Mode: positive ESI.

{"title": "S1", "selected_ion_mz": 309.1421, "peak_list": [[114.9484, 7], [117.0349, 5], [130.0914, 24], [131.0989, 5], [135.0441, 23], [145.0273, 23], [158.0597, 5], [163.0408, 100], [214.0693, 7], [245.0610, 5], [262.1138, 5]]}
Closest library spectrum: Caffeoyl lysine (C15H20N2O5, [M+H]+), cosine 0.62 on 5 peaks; too weak to name it. No confident formula. Elutes at 0.7 min.

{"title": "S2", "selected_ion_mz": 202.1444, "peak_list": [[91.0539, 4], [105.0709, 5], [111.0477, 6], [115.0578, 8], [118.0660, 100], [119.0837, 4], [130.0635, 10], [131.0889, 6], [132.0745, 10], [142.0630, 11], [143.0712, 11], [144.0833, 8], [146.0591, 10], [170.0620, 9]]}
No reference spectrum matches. Candidate ion formulas, none certain: C10H20NO3+ 0.29. Mass differences fit C3H9N to 143.0712. Elutes at 0.8 min.

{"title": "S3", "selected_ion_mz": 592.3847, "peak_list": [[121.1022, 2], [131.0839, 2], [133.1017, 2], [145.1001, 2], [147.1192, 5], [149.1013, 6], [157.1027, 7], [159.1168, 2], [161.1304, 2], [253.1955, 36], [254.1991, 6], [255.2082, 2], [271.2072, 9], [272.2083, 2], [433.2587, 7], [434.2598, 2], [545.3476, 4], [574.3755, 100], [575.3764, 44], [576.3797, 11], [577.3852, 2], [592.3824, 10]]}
Likely formula C33H53NO8 ([M+H]+, ion C33H54NO8+). Class: Steroids and steroid derivatives. Elutes at 1.8 min.
Peaks: 147.1192: C11H15+ | 157.1027: C12H13+ | 253.1955: C19H25+ | 271.2072: C19H27O+ | 433.2587: C25H37O6+ (C8H17NO2 lost) | 545.3476: C32H49O7+ (CH5NO lost) | 574.3755: C33H52NO7+ (H2O lost) | 592.3824: C33H54NO8+ precursor

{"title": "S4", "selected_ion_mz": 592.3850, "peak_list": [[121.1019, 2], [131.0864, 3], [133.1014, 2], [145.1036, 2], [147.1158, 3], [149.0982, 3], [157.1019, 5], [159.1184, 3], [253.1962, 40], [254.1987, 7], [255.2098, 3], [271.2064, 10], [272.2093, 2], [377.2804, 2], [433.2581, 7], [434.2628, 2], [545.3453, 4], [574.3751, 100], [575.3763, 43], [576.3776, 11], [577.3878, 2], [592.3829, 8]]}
Likely formula C33H53NO8 ([M+H]+, ion C33H54NO8+). Elutes at 2.0 min.
Peaks: 157.1019: C12H13+ | 253.1962: C19H25+ | 271.2064: C19H27O+ | 433.2581: C25H37O6+ (C8H17NO2 lost) | 545.3453: C32H49O7+ (CH5NO lost) | 574.3751: C33H52NO7+ (H2O lost) | 592.3829: C33H54NO8+ precursor

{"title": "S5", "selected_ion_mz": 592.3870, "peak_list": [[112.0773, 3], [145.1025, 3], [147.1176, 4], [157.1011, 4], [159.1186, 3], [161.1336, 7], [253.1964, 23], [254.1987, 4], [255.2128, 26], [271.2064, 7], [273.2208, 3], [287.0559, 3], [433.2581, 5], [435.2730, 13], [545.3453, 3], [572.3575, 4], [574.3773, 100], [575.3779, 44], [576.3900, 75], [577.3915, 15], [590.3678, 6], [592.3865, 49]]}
Likely formula C33H53NO8 ([M+H]+, ion C33H54NO8+). Elutes at 2.3 min.
Peaks: 147.1176: C11H15+ | 157.1011: C12H13+ | 161.1336: C12H17+ | 253.1964: C19H25+ | 255.2128: C19H27+ | 271.2064: C19H27O+ | 433.2581: C25H37O6+ (C8H17NO2 lost) | 435.2730: C25H39O6+ (C8H15NO2 lost) | 574.3773: C33H52NO7+ (H2O lost) | 592.3865: C33H54NO8+ precursor

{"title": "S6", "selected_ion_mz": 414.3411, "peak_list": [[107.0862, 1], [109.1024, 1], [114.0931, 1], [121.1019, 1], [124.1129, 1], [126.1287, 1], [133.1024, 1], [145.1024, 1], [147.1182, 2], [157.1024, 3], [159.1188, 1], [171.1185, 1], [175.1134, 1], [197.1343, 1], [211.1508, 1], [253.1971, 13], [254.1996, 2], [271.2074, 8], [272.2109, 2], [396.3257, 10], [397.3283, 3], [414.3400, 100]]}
Likely Solasodine, CC1CCC2(NC1)OC1CC3C4CC=C5CC(O)CCC5(C)C4CCC3(C)C1C2C (C27H43NO2, [M+H]+). Elutes at 2.7 min.
Peaks: 107.0862: C8H11+ | 109.1024: C8H13+ | 114.0931: C6H12NO+ | 121.1019: C9H13+ | 124.1129: C8H14N+ | 126.1287: C8H16N+ | 133.1024: C10H13+ | 145.1024: C11H13+ | 147.1182: C11H15+ | 157.1024: C12H13+ | 159.1188: C12H15+ | 171.1185: C13H15+ | 175.1134: C12H15O+ | 197.1343: C15H17+ | 211.1508: C16H19+ | 253.1971: C19H25+ (C8H19NO2 lost) | 271.2074: C19H27O+ (C8H17NO lost) | 396.3257: C27H42NO+ (H2O lost) | 414.3400: C27H44NO2+ precursor
Possible structures for C27H43NO2 [M+H]+ (probability): 0.72 Solasodine, CC1CCC2(NC1)OC1CC3C4CC=C5CC(O)CCC5(C)C4CCC3(C)C1C2C | 0.05 CC1=C(CCC(C)CN)OC2CC3C4CC=C5CC(O)CCC5(C)C4CCC3(C)C12 | 0.03 CC1CCC2(NC1)OC1CC3C4CC=C5CC(O)CCC5(C)C4CCC3C1(C)C2C | 0.03 CC1CCC2(NC1)OC1CC3C4CCC5CCC=C(O)C5(C)C4CCC3(C)C1C2C | 0.17 none of these

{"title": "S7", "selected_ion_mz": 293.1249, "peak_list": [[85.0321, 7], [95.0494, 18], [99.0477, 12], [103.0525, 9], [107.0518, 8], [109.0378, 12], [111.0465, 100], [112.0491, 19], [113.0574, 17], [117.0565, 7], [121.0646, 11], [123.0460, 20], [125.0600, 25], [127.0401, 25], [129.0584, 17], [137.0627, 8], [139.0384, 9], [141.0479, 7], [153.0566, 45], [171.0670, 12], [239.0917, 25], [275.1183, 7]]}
Ion formula probably C12H21O8+. This scan alone may not settle the call. Elutes at 2.8 min.
Peaks: 95.0494: C6H7O+ (C6H14O7 lost) | 111.0465: C6H7O2+ (C6H14O6 lost) | 117.0565: C5H9O3+ (C7H12O5 lost) | 121.0646: C8H9O+ (C4H12O7 lost) | 123.0460: C7H7O2+ (C5H14O6 lost) | 125.0600: C7H9O2+ (C5H12O6 lost) | 127.0401: C6H7O3+ (C6H14O5 lost) | 139.0384: C7H7O3+ (C5H14O5 lost) | 153.0566: C8H9O3+ (C4H12O5 lost) | 171.0670: C8H11O4+ (C4H10O4 lost) | 239.0917: C12H15O5+ (3 H2O lost)
Possible structures for C12H22O9 [M+H-H2O]+ (probability): 0.18 CC1OC(C2(O)OC(C)C(O)C(O)C2O)C(O)C(O)C1O | 0.03 alpha-Rha-(1->2)-Rha, CC1OC(OC2C(O)OC(C)C(O)C2O)C(O)C(O)C1O | 0.79 none of these

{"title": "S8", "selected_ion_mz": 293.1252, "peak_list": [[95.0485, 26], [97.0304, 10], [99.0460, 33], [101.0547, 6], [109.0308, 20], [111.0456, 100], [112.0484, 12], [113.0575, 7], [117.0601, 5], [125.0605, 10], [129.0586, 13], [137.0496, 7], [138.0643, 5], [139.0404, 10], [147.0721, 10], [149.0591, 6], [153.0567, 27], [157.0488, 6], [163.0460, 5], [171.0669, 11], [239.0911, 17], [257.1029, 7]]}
Ion formula probably C12H21O8+. Elutes at 2.9 min.
Peaks: 95.0485: C6H7O+ (C6H14O7 lost) | 97.0304: C5H5O2+ (C7H16O6 lost) | 99.0460: C5H7O2+ (C7H14O6 lost) | 109.0308: C6H5O2+ (C6H16O6 lost) | 111.0456: C6H7O2+ (C6H14O6 lost) | 125.0605: C7H9O2+ (C5H12O6 lost) | 139.0404: C7H7O3+ (C5H14O5 lost) | 149.0591: C9H9O2+ (C3H12O6 lost) | 153.0567: C8H9O3+ (C4H12O5 lost) | 157.0488: C7H9O4+ (C5H12O4 lost) | 171.0669: C8H11O4+ (C4H10O4 lost) | 239.0911: C12H15O5+ (3 H2O lost) | 257.1029: C12H17O6+ (2 H2O lost)

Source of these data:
Organisms in the study include: Solanum lycopersicum, Capsicum annuum, Solanum umbelliferum
Acquired on: micrOTOF-Q II
Preparation in this study: Tissue extracted in 2:2:1 ethyl acetate:methanol:water with bead beating, dried, resuspended in 9:1 methanol:water; Agilent 1290 UHPLC, C18 Kinetex column, Bruker QTOF ESI positive, DDA.
This injection: material: leaf; extract: ethyl acetate:methanol:water 2:2:1
Data set: 3D Nightshades MTQ
Tags: Plant, Metabolomics, Untargeted Metabolomics, GNPS, Nightshade
